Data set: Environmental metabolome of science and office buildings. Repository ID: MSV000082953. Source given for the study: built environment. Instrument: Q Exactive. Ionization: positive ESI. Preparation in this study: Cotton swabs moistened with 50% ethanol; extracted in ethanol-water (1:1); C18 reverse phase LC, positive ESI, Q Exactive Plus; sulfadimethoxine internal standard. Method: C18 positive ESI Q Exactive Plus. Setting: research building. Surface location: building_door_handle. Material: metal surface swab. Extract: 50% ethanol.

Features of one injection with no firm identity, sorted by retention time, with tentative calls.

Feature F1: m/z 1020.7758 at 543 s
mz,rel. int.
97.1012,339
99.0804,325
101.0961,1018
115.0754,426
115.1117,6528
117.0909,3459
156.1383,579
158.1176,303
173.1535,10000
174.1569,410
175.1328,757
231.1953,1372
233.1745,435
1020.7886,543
Best ion formula, uncertain: C52H110NO17+. Estimated probability 0.64.
Peak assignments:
  101.0961 C6H13O+
  115.0754 C6H11O2+
  115.1117 C7H15O+
  117.0909 C6H13O2+
  156.1383 C9H18NO+
  173.1535 C10H21O2+
  175.1328 C9H19O3+
  231.1953 C13H27O3+
  233.1745 C12H25O4+
  1020.7886 C52H110NO17+ precursor
Chance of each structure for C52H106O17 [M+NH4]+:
  CCCCOCC(C)OCC(C)OCC(C)OCC(C)OCC(C)OCC(C)OCC(C)OCC(C)OCC(C)OCC(C)OCC(C)OCC(C)OCC(C)OCC(C)OCC(C)OCC(C)O: 0.48
  not listed: 0.52

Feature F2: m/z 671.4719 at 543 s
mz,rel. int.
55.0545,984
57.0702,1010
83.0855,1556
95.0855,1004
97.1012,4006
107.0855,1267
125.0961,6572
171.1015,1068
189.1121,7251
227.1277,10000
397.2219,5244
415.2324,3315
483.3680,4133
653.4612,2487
Best ion formula, uncertain: C37H67O10+.
Peak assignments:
  55.0545 C4H7+
  57.0702 C4H9+
  83.0855 C6H11+
  95.0855 C7H11+
  97.1012 C7H13+
  107.0855 C8H11+
  125.0961 C8H13O+
  171.1015 C9H15O3+
  189.1121 C9H17O4+
  227.1277 C12H19O4+
  397.2219 C21H33O7+
  415.2324 C21H35O8+
  483.3680 C28H51O6+
  653.4612 C37H65O9+

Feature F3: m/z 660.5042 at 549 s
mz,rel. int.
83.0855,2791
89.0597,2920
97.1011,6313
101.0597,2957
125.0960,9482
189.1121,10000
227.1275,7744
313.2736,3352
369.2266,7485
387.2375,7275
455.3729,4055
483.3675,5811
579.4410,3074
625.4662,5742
Best ion formula, uncertain: C36H70NO9+.
Peak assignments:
  83.0855 C6H11+
  97.1011 C7H13+
  101.0597 C5H9O2+
  125.0960 C8H13O+
  189.1121 C9H17O4+
  227.1275 C12H19O4+
  313.2736 C19H37O3+
  387.2375 C20H35O7+
  455.3729 C27H51O5+
  483.3675 C28H51O6+
  625.4662 C36H65O8+

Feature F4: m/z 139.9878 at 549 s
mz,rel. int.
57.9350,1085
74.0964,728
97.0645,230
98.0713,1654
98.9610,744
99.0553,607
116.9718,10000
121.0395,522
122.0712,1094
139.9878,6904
Likely inorganic or metal-containing ion. A better scan would help confirm this. Estimated probability 0.78.

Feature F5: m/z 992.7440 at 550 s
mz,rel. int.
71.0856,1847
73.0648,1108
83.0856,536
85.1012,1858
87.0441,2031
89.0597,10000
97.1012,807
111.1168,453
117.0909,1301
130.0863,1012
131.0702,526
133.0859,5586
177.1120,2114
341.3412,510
[M+NH4]+ of C50H102O17; a weak lead is CCCCCCCCCCCCCCCCCCOCCOCCOCCOCCOCCOCCOCCOCCOCCOCCOCCOCCOCCOCCOCCOCCO or something close to it. Estimated probability 0.52.
Peak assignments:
  71.0856 C5H11+
  73.0648 C4H9O+
  83.0856 C6H11+
  85.1012 C6H13+
  87.0441 C4H7O2+
  89.0597 C4H9O2+
  97.1012 C7H13+
  111.1168 C8H15+
  117.0909 C6H13O2+
  131.0702 C6H11O3+
  133.0859 C6H13O3+
  177.1120 C8H17O4+
  341.3412 C22H45O2+
Chance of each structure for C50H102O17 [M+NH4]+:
  CCCCCCCCCCCCCCCCCCOCCOCCOCCOCCOCCOCCOCCOCCOCCOCCOCCOCCOCCOCCOCCOCCO: 0.52
  CC(C)CCCCCCCCCCCCCCCOCCOCCOCCOCCOCCOCCOCCOCCOCCOCCOCCOCCOCCOCCOCCOCCO: 0.04
  not listed: 0.44

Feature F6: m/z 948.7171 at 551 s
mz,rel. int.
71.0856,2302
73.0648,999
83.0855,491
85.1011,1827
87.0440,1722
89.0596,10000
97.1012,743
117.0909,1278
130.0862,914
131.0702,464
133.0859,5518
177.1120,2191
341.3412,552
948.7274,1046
Likely formula C48H98O16 ([M+NH4]+, ion C48H102NO16+). Estimated probability 0.88.
Peak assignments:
  71.0856 C5H11+
  73.0648 C4H9O+
  83.0855 C6H11+
  85.1011 C6H13+
  87.0440 C4H7O2+
  89.0596 C4H9O2+
  97.1012 C7H13+
  117.0909 C6H13O2+
  131.0702 C6H11O3+
  133.0859 C6H13O3+
  177.1120 C8H17O4+
  341.3412 C22H45O2+
  948.7274 C48H102NO16+ precursor
Chance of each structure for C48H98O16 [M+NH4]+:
  CCCCCCCCCCCCCCCCCCOCCOCCOCCOCCOCCOCCOCCOCCOCCOCCOCCOCCOCCOCCOCCO: 0.48
  not listed: 0.52

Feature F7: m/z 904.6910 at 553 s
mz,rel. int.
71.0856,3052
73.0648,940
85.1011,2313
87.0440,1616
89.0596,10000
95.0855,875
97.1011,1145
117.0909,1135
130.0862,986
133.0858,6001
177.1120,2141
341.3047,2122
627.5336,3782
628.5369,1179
[M+NH4]+ of C46H94O15; a weak lead is CCCCCCCCCCCCCCCCCCOCCOCCOCCOCCOCCOCCOCCOCCOCCOCCOCCOCCOCCOCCO or something close to it. Estimated probability 0.61.
Peak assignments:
  71.0856 C5H11+
  73.0648 C4H9O+
  85.1011 C6H13+
  87.0440 C4H7O2+
  89.0596 C4H9O2+
  95.0855 C7H11+
  97.1011 C7H13+
  117.0909 C6H13O2+
  133.0858 C6H13O3+
  177.1120 C8H17O4+
  341.3047 C21H41O3+
Chance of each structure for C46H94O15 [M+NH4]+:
  CCCCCCCCCCCCCCCCCCOCCOCCOCCOCCOCCOCCOCCOCCOCCOCCOCCOCCOCCOCCO: 0.61
  not listed: 0.39

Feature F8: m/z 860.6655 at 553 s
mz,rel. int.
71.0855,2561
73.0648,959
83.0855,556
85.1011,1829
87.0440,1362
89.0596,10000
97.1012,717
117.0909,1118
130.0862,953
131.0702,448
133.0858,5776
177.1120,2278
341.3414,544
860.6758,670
[M+NH4]+ of C44H90O14; a weak lead is CCCCCCCCCCCCCCCCCCOCCOCCOCCOCCOCCOCCOCCOCCOCCOCCOCCOCCOCCO or something close to it. Likely class: Organooxygen compounds. Estimated probability 0.58.
Peak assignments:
  71.0855 C5H11+
  73.0648 C4H9O+
  83.0855 C6H11+
  85.1011 C6H13+
  87.0440 C4H7O2+
  89.0596 C4H9O2+
  97.1012 C7H13+
  117.0909 C6H13O2+
  131.0702 C6H11O3+
  133.0858 C6H13O3+
  177.1120 C8H17O4+
  341.3414 C22H45O2+
  860.6758 C44H94NO14+ precursor
Chance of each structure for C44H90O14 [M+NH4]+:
  CCCCCCCCCCCCCCCCCCOCCOCCOCCOCCOCCOCCOCCOCCOCCOCCOCCOCCOCCO: 0.58
  not listed: 0.42

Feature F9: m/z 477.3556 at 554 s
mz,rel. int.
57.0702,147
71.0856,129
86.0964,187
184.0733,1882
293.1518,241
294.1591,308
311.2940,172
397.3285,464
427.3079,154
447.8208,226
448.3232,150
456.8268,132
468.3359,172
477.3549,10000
Low-mass fragments fit 86.0964 C5H12N+, 71.0856 C5H11+, 57.0702 C4H9+.

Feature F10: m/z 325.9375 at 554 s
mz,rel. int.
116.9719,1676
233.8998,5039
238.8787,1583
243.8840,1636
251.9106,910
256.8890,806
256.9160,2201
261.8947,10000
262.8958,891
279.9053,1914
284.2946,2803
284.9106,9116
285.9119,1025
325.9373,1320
Likely inorganic or metal-containing ion. Estimated probability 0.80.

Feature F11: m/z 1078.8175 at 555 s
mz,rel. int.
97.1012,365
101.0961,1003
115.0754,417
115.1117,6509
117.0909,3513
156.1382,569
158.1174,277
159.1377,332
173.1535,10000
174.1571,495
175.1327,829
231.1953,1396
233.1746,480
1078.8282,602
Low-mass fragments fit 173.1535 C10H21O2+, 156.1382 C9H18NO+, 117.0909 C6H13O2+, 115.1117 C7H15O+, 101.0961 C6H13O+.

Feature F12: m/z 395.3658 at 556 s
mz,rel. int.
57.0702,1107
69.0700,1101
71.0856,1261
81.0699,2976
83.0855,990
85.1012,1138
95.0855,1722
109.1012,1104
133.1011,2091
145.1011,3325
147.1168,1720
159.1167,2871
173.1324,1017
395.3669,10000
Likely formula C29H50O2 ([M+H-2H2O]+, ion C29H47+). Likely class: Steroids and steroid derivatives. Estimated probability 0.86.
Peak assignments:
  57.0702 C4H9+
  69.0700 C5H9+
  71.0856 C5H11+
  81.0699 C6H9+
  83.0855 C6H11+
  85.1012 C6H13+
  95.0855 C7H11+
  109.1012 C8H13+
  133.1011 C10H13+
  145.1011 C11H13+
  147.1168 C11H15+
  159.1167 C12H15+
  173.1324 C13H17+
  395.3669 C29H47+ precursor

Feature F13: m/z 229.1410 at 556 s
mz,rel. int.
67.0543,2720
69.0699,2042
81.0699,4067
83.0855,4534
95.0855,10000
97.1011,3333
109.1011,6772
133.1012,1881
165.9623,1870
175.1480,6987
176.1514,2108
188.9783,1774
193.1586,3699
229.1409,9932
Not annotated.

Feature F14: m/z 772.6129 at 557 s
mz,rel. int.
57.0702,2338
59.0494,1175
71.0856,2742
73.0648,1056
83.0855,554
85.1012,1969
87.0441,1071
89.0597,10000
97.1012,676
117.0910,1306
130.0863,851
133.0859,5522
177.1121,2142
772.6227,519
[M+NH4]+ of C40H82O12; a weak lead is CCCCCCCCCCCCCCCCCCOCCOCCOCCOCCOCCOCCOCCOCCOCCOCCOCCO or something close to it. Likely class: Organooxygen compounds. Estimated probability 0.57.
Peak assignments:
  57.0702 C4H9+
  59.0494 C3H7O+
  71.0856 C5H11+
  73.0648 C4H9O+
  83.0855 C6H11+
  85.1012 C6H13+
  87.0441 C4H7O2+
  89.0597 C4H9O2+
  97.1012 C7H13+
  117.0910 C6H13O2+
  133.0859 C6H13O3+
  177.1121 C8H17O4+
  772.6227 C40H86NO12+ precursor
Chance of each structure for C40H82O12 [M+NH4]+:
  CCCCCCCCCCCCCCCCCCOCCOCCOCCOCCOCCOCCOCCOCCOCCOCCOCCO: 0.57
  not listed: 0.43

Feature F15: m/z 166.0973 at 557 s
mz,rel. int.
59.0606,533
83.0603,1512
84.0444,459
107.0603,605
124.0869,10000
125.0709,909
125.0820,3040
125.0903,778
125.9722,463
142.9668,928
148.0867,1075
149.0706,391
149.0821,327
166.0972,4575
Likely formula C8H11N3O ([M+H]+, ion C8H12N3O+). Estimated probability 0.88.
Peak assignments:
  59.0606 C2H7N2+
  83.0603 C4H7N2+
  84.0444 C4H6NO+
  107.0603 C6H7N2+
  124.0869 C6H10N3+
  125.0709 C6H9N2O+
  148.0867 C8H10N3+
  166.0972 C8H12N3O+ precursor
Chance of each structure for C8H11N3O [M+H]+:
  N-(2,5-dimethylpyrimidin-4-yl)acetamide, CC(=O)Nc1nc(C)ncc1C (in silico): 0.09
  CC(=O)Nc1cnc(C)nc1C (in silico): 0.04
  CC(=O)Nc1nc(C)cnc1C (in silico): 0.04
  not listed: 0.83

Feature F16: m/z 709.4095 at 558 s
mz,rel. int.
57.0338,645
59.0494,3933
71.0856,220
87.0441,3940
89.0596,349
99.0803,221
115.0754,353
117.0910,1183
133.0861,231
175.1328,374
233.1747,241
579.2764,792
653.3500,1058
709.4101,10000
Low-mass fragments fit 133.0861 C6H13O3+, 117.0910 C6H13O2+, 115.0754 C6H11O2+, 99.0803 C6H11O+, 89.0596 C4H9O2+, 87.0441 C4H7O2+, 71.0856 C5H11+, 59.0494 C3H7O+, 57.0338 C3H5O+.

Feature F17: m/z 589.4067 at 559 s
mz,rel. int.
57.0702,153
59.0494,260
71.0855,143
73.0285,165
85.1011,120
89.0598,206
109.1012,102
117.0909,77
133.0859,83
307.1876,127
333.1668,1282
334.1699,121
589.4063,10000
Best ion formula, uncertain: C33H58NaO7+. Another ion of the same compound would help confirm this. Estimated probability 0.74.
Peak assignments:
  57.0702 C4H9+
  59.0494 C3H7O+
  71.0855 C5H11+
  73.0285 C3H5O2+
  85.1011 C6H13+
  109.1012 C8H13+
  117.0909 C6H13O2+
  307.1876 C16H28NaO4+
  333.1668 C17H26NaO5+
  589.4063 C33H58NaO7+ precursor

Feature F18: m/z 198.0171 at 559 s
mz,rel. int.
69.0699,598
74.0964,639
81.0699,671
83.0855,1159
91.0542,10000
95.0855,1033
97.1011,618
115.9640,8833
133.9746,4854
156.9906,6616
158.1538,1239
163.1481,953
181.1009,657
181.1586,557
Not annotated.

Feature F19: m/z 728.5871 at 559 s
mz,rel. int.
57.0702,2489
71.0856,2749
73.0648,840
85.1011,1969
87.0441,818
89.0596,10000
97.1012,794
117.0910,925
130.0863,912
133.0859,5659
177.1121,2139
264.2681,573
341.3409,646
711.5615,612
[M+NH4]+ of C38H78O11; a weak lead is CCCCCCCCCCCCCCCCCCOCCOCCOCCOCCOCCOCCOCCOCCOCCOCCO or something close to it. Likely class: Organooxygen compounds. Estimated probability 0.68.
Peak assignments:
  57.0702 C4H9+
  71.0856 C5H11+
  73.0648 C4H9O+
  85.1011 C6H13+
  87.0441 C4H7O2+
  97.1012 C7H13+
  117.0910 C6H13O2+
  264.2681 C18H34N+
  341.3409 C22H45O2+
  711.5615 C38H79O11+
Chance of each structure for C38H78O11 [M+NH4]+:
  CCCCCCCCCCCCCCCCCCOCCOCCOCCOCCOCCOCCOCCOCCOCCOCCO: 0.68
  not listed: 0.32

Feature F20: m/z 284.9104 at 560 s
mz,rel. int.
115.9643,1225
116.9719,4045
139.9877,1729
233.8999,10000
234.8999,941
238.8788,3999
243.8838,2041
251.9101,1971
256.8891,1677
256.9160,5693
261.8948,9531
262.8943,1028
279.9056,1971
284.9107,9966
Likely inorganic or metal-containing ion. Estimated probability 0.80.

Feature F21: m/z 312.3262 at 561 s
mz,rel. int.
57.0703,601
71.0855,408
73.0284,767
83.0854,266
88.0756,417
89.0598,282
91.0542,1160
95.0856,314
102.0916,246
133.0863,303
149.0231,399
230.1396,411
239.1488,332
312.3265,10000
Ion formula C20H42NO+; adduct and structure open. May be an in-source fragment.

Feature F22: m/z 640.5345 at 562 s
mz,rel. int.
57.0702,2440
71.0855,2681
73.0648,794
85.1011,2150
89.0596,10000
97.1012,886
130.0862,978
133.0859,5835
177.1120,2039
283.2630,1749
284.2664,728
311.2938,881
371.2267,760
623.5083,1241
[M+NH4]+ of C34H70O9; a weak lead is CCCCCCCCCCCCCCCCCCOCCOCCOCCOCCOCCOCCOCCOCCO or something close to it. Estimated probability 0.59.
Peak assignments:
  57.0702 C4H9+
  71.0855 C5H11+
  73.0648 C4H9O+
  85.1011 C6H13+
  97.1012 C7H13+
  283.2630 C18H35O2+
  311.2938 C20H39O2+
  371.2267 C16H35O9+
  623.5083 C34H71O9+
Chance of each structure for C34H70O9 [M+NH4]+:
  CCCCCCCCCCCCCCCCCCOCCOCCOCCOCCOCCOCCOCCOCCO: 0.59
  not listed: 0.41

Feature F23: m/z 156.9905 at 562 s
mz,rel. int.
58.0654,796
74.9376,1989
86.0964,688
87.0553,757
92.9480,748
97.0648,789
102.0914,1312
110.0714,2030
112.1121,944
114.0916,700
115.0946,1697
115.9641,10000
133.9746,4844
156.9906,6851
Likely inorganic or metal-containing ion. A better scan would help confirm this. Estimated probability 0.78.

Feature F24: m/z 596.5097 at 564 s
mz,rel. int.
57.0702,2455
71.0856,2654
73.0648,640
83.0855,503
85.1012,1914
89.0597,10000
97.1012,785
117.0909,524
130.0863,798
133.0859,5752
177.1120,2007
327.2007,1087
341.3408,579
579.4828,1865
[M+NH4]+ of C32H66O8; a weak lead is CCCCCCCCCCCCCCCCCCOCCOCCOCCOCCOCCOCCOCCO or something close to it. Likely class: Organooxygen compounds. Estimated probability 0.51.
Peak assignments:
  57.0702 C4H9+
  71.0856 C5H11+
  73.0648 C4H9O+
  83.0855 C6H11+
  85.1012 C6H13+
  97.1012 C7H13+
  117.0909 C6H13O2+
  327.2007 C14H31O8+
  579.4828 C32H67O8+
Chance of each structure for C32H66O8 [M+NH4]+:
  CCCCCCCCCCCCCCCCCCOCCOCCOCCOCCOCCOCCOCCO: 0.51
  not listed: 0.49

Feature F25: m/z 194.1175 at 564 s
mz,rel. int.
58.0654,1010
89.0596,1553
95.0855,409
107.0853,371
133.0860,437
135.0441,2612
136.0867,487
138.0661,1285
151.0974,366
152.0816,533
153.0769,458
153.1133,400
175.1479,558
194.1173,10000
Likely formula C11H15NO2 ([M+H]+, ion C11H16NO2+). Estimated probability 0.83.
Peak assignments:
  58.0654 C3H8N+
  95.0855 C7H11+
  107.0853 C8H11+
  135.0441 C8H7O2+
  194.1173 C11H16NO2+ precursor
Chance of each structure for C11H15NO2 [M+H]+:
  1,3-Benzodioxolylbutanamine, CCC(N)Cc1ccc2c(c1)OCO2: 0.14
  CNC(C)Cc1cccc(C(=O)O)c1 (in silico): 0.03
  not listed: 0.83

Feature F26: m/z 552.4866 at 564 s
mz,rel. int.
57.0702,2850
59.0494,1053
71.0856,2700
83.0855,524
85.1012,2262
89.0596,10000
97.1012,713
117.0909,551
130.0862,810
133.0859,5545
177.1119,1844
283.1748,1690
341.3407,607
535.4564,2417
Low-mass fragments fit 133.0859 C6H13O3+, 130.0862 C6H12NO2+, 117.0909 C6H13O2+, 97.1012 C7H13+, 89.0596 C4H9O2+, 85.1012 C6H13+, 83.0855 C6H11+, 71.0856 C5H11+, 59.0494 C3H7O+, 57.0702 C4H9+.

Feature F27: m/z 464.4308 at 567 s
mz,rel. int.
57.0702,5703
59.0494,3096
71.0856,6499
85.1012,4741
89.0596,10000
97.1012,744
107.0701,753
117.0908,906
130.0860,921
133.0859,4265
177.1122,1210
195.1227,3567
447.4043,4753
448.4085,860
[M+NH4]+ of C26H54O5; a weak lead is 2-[2-[2-(2-octadecoxyethoxy)ethoxy]ethoxy]ethanol, CCCCCCCCCCCCCCCCCCOCCOCCOCCOCCO or something close to it. Estimated probability 0.52.
Peak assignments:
  57.0702 C4H9+
  59.0494 C3H7O+
  71.0856 C5H11+
  85.1012 C6H13+
  97.1012 C7H13+
  107.0701 C4H11O3+
  117.0908 C6H13O2+
  195.1227 C8H19O5+
  447.4043 C26H55O5+
Chance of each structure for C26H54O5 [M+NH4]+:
  2-[2-[2-(2-octadecoxyethoxy)ethoxy]ethoxy]ethanol, CCCCCCCCCCCCCCCCCCOCCOCCOCCOCCO: 0.42
  not listed: 0.58

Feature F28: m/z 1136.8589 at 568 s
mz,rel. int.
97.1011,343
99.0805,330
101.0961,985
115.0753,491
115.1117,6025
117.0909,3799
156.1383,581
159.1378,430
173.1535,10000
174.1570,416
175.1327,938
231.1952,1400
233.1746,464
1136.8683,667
Low-mass fragments fit 173.1535 C10H21O2+, 156.1383 C9H18NO+, 117.0909 C6H13O2+, 115.1117 C7H15O+, 101.0961 C6H13O+.

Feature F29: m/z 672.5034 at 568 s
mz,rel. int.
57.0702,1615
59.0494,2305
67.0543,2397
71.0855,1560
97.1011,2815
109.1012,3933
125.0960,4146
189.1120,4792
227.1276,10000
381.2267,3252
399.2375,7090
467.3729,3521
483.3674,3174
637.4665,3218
Best ion formula, uncertain: C37H70NO9+.
Peak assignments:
  57.0702 C4H9+
  59.0494 C3H7O+
  67.0543 C5H7+
  71.0855 C5H11+
  97.1011 C7H13+
  109.1012 C8H13+
  125.0960 C8H13O+
  189.1120 C9H17O4+
  227.1276 C12H19O4+
  399.2375 C21H35O7+
  467.3729 C28H51O5+
  483.3674 C28H51O6+
  637.4665 C37H65O8+
